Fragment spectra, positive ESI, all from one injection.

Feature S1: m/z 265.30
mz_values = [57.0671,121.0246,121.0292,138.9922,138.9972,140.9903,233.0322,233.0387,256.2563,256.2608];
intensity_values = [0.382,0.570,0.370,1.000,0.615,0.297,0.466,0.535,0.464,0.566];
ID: No confident match or formula. It comes off at 1083 s.

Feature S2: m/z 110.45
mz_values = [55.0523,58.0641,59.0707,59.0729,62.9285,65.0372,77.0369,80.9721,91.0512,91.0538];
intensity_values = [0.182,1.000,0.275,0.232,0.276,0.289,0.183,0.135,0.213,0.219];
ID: Unassigned. It comes off at 1083 s.

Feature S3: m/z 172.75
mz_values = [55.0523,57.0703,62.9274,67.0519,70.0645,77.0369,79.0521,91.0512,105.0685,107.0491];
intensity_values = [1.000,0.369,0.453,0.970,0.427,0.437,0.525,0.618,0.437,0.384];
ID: No annotation. It comes off at 1083 s.

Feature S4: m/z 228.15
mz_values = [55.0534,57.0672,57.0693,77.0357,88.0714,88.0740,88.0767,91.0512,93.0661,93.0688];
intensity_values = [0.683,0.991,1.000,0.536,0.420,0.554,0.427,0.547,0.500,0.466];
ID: No confident match or formula. It comes off at 1083 s.

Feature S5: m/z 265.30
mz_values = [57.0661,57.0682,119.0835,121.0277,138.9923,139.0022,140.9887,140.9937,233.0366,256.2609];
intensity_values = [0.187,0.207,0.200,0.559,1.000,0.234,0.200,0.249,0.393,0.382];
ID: Not annotated. It comes off at 1083 s.

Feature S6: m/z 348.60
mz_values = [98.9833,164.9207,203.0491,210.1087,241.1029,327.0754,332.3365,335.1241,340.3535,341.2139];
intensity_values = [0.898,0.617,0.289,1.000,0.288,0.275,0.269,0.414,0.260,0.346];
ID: No annotation. It comes off at 1084 s.

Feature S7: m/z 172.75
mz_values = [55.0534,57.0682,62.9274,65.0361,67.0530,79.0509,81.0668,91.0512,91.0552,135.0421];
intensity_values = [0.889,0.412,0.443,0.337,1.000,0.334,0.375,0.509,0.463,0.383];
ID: Unknown. It comes off at 1084 s.

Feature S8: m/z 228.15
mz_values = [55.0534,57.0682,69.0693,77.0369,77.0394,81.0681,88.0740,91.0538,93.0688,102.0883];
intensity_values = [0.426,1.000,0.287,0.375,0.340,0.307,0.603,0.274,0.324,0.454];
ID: Fragments with one fitting formula: 91.0538 C7H7+. Possible markers: 91.0538 (benzyl or tropylium). It comes off at 1084 s.

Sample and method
Species named by the depositors: Water
Sample: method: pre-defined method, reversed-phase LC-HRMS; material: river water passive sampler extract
Keywords: Network
Accession: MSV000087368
